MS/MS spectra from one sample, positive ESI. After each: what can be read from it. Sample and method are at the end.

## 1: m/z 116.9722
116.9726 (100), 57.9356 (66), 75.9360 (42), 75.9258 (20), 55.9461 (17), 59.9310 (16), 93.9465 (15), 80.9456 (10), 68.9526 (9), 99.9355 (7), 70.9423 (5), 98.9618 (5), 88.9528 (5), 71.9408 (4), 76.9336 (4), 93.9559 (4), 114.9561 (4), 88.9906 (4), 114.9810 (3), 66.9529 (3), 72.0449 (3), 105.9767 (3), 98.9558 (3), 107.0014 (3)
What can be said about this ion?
Reads as inorganic or metal-containing ion. (p = 0.80). Observed at 40 s.

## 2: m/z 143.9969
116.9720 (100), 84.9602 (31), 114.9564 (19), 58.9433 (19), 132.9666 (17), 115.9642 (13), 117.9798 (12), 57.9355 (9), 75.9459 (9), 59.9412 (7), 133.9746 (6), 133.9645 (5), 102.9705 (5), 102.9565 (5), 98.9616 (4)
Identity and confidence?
Reads as inorganic or metal-containing ion. (p = 0.80). Observed at 40 s.

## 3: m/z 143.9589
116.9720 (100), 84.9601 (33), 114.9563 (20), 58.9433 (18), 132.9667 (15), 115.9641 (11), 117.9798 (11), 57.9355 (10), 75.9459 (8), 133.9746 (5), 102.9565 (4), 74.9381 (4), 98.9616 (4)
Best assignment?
Reads as inorganic or metal-containing ion. (p = 0.80). Observed at 41 s.

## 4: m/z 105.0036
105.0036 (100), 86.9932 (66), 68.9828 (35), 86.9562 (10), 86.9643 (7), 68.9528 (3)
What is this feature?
Probably not a sample metabolite as such: magnesium adduct ion, MgCH5O4+. (p = 0.92). Observed at 41 s.

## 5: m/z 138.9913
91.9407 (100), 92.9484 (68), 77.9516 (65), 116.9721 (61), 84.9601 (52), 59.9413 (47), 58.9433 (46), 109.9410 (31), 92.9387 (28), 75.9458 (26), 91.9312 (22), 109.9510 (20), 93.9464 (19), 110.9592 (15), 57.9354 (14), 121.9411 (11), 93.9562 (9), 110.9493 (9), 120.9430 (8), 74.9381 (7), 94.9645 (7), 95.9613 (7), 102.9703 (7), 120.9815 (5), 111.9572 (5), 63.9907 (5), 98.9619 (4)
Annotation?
Reads as inorganic or metal-containing ion. (p = 0.80). Observed at 41 s.

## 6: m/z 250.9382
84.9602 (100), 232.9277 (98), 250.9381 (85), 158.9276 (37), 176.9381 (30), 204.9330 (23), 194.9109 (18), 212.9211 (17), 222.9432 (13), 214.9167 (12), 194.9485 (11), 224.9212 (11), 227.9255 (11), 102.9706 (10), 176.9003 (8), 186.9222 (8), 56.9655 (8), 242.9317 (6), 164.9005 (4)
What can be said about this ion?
Reads as inorganic or metal-containing ion. (p = 0.80). Observed at 42 s.

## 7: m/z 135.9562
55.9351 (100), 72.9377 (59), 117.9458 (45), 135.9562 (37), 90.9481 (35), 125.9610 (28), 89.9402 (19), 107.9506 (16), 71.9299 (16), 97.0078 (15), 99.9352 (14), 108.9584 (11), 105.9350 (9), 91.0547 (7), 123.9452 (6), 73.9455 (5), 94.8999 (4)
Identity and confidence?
Reads as inorganic or metal-containing ion. (p = 0.80). Observed at 42 s.

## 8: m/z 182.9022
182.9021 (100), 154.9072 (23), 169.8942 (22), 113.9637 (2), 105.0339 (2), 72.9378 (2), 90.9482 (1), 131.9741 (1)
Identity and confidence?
Reads as inorganic or metal-containing ion. (p = 0.80). Observed at 42 s.

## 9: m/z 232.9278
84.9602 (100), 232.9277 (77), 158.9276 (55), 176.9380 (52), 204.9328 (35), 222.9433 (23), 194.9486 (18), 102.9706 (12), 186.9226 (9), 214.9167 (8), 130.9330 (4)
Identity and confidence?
Reads as inorganic or metal-containing ion. (p = 0.80). Observed at 42 s.

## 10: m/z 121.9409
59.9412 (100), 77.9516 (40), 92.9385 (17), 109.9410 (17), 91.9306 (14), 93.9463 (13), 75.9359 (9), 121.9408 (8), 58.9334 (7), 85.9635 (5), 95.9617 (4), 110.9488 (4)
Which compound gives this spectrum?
Reads as inorganic or metal-containing ion. (p = 0.80). Observed at 42 s.

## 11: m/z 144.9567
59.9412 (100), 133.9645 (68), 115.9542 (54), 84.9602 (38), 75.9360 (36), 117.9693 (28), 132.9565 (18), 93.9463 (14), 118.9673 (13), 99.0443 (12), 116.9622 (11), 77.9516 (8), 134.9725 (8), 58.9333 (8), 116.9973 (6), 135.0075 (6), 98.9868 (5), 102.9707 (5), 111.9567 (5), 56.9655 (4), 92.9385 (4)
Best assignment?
Reads as inorganic or metal-containing ion. (p = 0.80). Observed at 42 s.

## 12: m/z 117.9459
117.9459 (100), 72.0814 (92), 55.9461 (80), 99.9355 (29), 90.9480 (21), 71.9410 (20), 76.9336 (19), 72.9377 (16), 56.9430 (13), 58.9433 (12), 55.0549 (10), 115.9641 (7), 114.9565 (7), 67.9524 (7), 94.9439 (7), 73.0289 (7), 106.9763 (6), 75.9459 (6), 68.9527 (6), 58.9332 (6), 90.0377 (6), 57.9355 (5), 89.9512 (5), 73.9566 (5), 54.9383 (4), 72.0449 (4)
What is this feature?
Reads as inorganic or metal-containing ion. (p = 0.80). Observed at 43 s.

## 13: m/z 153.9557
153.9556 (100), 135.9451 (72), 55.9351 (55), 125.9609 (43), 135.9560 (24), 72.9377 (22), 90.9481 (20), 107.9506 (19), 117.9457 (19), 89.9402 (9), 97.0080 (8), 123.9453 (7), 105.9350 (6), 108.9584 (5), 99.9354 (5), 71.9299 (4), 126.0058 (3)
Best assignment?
Reads as inorganic or metal-containing ion. (p = 0.80). Observed at 43 s.

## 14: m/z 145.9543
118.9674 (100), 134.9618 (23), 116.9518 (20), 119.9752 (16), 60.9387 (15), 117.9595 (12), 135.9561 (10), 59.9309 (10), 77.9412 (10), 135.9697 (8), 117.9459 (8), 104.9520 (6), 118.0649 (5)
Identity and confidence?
Reads as inorganic or metal-containing ion. (p = 0.80). Observed at 43 s.

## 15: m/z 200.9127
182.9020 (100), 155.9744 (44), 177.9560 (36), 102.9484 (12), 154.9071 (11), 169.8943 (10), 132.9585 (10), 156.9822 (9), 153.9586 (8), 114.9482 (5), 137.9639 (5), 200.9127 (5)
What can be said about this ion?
Reads as inorganic or metal-containing ion. (p = 0.80). Observed at 43 s.

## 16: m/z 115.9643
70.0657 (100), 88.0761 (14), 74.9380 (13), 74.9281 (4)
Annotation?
Probably not a sample metabolite as such: nickel adduct ion, NiC2H4NO+. This scan alone may not settle the call. (p = 0.81). Observed at 43 s.

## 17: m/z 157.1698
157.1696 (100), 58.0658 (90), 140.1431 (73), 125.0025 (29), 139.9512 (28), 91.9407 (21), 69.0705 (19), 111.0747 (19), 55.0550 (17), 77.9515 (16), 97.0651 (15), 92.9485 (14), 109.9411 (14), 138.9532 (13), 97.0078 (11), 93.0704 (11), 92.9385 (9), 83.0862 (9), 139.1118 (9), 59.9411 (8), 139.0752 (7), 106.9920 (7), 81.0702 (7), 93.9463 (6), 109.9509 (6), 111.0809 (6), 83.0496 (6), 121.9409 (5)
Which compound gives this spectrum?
Ion formula C9H21N2+; adduct and structure open. Observed at 44 s.

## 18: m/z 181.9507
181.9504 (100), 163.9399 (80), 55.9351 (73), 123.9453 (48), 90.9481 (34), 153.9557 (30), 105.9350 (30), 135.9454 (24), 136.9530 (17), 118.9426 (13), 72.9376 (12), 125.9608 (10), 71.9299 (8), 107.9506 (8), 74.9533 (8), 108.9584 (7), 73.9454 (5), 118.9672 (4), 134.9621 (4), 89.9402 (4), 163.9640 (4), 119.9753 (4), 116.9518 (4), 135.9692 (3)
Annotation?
Reads as inorganic or metal-containing ion. (p = 0.80). Observed at 45 s.

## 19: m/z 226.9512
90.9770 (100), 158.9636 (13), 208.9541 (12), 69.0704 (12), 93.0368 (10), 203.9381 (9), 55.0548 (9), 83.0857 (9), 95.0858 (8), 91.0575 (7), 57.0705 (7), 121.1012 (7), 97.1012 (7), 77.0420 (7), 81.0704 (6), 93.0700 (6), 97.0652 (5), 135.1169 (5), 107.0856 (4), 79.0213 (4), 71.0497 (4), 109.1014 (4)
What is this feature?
Probably not a sample metabolite as such: salt cluster ion, C3HO4F3Na3+. This scan alone may not settle the call. (p = 0.95). Observed at 45 s.

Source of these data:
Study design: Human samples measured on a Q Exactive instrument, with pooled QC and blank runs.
Method: Q Exactive
Run type: blank
Data set: data grenoble-08-06-2020-blabla
MassIVE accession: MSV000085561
